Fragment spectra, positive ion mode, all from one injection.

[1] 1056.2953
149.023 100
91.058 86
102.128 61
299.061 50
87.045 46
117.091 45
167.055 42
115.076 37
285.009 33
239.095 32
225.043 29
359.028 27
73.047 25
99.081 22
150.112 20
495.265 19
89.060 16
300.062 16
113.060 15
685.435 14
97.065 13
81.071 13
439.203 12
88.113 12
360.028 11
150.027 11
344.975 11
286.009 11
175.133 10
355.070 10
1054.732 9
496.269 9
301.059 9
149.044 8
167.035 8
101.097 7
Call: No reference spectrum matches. No confident formula. By mass alone: 150.112 C6H16NO3+, 102.128 C6H16N+, 89.060 C4H9O2+, 88.113 C5H14N+, 87.045 C4H7O2+, 81.071 C6H9+. Commonly read as 89.060 (polyethylene glycol unit), though other structures fit. Retention 4504 s.

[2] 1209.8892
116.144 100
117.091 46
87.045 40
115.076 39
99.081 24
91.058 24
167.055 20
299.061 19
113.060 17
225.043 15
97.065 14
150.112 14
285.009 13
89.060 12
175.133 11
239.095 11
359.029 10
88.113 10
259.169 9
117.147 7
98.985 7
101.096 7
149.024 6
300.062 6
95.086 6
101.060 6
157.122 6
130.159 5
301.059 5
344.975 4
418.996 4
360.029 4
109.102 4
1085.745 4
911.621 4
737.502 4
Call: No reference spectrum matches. No confident formula. By mass alone: 150.112 C6H16NO3+, 130.159 C8H20N+, 116.144 C7H18N+, 89.060 C4H9O2+, 88.113 C5H14N+, 87.045 C4H7O2+. Retention 4505 s.

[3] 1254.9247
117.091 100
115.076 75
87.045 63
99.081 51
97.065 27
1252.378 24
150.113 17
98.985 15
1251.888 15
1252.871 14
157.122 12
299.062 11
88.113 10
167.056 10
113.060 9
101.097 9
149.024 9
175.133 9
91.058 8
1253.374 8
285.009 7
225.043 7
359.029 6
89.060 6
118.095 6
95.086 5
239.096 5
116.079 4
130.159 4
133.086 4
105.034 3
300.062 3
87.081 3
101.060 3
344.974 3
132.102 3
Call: Best ion formula, uncertain: C63H132NO22+. The call may need more than this one scan. Retention 4508 s.
Peak formulas, by exact mass: 285.009 C7H9O12+; 175.133 C9H19O3+; 167.056 C5H11O6+; 157.122 C9H17O2+; 150.113 C6H16NO3+; 117.091 C6H13O2+; 115.076 C6H11O2+; 113.060 C6H9O2+; 101.097 C6H13O+; 99.081 C6H11O+; 97.065 C6H9O+; 95.086 C7H11+; 89.060 C4H9O2+; 87.045 C4H7O2+
Structure candidates for C63H128O22 [M+NH4]+, most likely first: 0.39 CC(O)COC(C)COC(C)COC(C)COC(C)COC(C)COC(C)COC(C)COC(C)COC(C)COC(C)COC(C)COC(C)COC(C)COC(C)COC(C)COC(C)COC(C)COC(C)COC(C)COC(C)CO; 0.61 something else

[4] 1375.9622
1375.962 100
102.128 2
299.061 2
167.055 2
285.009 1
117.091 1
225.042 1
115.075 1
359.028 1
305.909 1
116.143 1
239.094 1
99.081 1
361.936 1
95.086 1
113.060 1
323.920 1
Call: Likely siloxane background ion. Retention 4517 s.

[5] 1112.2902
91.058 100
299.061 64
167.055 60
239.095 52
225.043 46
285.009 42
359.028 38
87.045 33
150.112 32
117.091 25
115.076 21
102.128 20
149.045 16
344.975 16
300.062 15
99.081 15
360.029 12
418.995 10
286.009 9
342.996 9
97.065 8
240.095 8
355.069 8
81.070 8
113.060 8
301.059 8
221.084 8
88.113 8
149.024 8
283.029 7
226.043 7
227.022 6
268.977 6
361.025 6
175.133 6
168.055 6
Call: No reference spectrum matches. No confident formula. By mass alone: 150.112 C6H16NO3+, 102.128 C6H16N+, 88.113 C5H14N+, 87.045 C4H7O2+, 81.070 C6H9+. Retention 4517 s.

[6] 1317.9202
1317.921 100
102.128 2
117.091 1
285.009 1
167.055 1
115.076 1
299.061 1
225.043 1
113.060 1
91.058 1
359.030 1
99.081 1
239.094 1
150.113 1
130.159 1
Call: Likely siloxane background ion. Retention 4521 s.

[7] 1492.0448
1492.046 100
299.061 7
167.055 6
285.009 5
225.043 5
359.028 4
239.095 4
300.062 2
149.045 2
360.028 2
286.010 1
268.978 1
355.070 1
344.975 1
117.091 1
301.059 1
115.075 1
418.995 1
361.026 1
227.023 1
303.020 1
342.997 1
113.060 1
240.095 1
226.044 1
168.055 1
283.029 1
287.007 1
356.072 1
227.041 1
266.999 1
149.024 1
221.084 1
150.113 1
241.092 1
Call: Likely siloxane background ion. Retention 4520 s.

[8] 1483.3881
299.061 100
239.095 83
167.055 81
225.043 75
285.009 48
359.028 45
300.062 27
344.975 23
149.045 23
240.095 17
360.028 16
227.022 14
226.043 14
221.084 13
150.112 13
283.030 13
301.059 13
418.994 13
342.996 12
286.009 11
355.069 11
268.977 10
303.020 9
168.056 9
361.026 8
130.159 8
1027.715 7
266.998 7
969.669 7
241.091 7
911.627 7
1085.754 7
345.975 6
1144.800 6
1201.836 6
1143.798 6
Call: Likely siloxane background ion. Retention 4519 s.

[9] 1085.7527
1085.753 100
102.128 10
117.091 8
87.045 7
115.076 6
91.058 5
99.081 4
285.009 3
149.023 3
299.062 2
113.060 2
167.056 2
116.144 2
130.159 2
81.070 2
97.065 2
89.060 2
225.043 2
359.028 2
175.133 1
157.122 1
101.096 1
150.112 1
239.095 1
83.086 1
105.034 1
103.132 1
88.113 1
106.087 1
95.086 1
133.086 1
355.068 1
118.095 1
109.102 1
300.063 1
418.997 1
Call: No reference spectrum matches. No confident formula. By mass alone: 150.112 C6H16NO3+, 130.159 C8H20N+, 116.144 C7H18N+, 106.087 C4H12NO2+, 102.128 C6H16N+, 89.060 C4H9O2+, 88.113 C5H14N+, 87.045 C4H7O2+, 83.086 C6H11+. Commonly read as 89.060 (polyethylene glycol unit), though other structures fit. Retention 4526 s.

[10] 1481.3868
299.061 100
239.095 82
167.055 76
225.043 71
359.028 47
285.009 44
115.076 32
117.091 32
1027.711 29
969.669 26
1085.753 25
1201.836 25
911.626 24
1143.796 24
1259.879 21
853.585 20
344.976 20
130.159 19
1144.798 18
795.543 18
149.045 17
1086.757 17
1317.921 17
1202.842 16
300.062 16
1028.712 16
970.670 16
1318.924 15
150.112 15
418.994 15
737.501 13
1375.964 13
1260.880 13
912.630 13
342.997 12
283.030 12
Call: Likely siloxane background ion. Retention 4498 s.

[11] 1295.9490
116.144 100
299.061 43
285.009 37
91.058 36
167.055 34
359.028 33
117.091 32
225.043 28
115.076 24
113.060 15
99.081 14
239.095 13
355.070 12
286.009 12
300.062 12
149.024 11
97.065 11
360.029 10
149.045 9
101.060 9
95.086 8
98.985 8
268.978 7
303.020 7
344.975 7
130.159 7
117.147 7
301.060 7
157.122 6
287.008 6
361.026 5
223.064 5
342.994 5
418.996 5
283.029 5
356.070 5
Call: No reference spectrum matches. No confident formula. By mass alone: 130.159 C8H20N+, 116.144 C7H18N+. Retention 4496 s.

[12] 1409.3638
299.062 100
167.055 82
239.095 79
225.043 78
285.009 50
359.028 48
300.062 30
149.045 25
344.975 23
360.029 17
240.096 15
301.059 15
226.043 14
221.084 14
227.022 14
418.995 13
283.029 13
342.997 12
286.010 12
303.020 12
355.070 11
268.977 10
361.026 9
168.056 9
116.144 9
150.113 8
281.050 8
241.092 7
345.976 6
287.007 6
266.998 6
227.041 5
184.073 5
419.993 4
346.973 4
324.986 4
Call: Likely siloxane background ion. Retention 4506 s.

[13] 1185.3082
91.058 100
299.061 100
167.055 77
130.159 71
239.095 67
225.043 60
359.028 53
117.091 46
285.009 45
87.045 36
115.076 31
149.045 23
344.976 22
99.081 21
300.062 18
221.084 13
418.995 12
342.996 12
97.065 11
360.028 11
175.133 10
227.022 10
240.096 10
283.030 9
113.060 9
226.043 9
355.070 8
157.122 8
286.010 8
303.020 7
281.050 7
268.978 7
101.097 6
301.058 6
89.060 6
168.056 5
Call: Likely siloxane background ion. Retention 4515 s.

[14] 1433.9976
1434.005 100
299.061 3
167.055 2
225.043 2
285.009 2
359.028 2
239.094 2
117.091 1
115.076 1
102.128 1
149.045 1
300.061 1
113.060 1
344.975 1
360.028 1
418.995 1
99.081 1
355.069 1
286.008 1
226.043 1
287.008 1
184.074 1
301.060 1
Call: Likely siloxane background ion. Retention 4513 s.

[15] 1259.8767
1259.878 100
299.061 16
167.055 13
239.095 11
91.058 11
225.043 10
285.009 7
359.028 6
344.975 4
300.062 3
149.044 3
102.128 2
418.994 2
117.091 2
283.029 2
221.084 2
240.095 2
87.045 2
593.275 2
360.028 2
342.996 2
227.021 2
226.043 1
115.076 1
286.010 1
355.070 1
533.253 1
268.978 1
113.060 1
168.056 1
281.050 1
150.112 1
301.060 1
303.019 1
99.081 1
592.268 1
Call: Likely siloxane background ion. Retention 4516 s.

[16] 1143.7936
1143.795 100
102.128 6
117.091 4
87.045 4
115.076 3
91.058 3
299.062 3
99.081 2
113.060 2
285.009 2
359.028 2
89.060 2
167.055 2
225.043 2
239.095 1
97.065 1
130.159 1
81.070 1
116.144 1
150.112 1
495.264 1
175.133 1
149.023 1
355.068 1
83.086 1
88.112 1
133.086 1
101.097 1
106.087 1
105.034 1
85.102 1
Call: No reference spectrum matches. No confident formula. By mass alone: 150.112 C6H16NO3+, 130.159 C8H20N+, 116.144 C7H18N+, 106.087 C4H12NO2+, 102.128 C6H16N+, 89.060 C4H9O2+, 88.112 C5H14N+, 87.045 C4H7O2+, 85.102 C6H13+, 83.086 C6H11+. Commonly read as 89.060 (polyethylene glycol unit), though other structures fit. Retention 4513 s.

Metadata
Sample origin: Theonella swinhoei
Acquired on: Q Exactive
Strain: yellow chemotype
Project: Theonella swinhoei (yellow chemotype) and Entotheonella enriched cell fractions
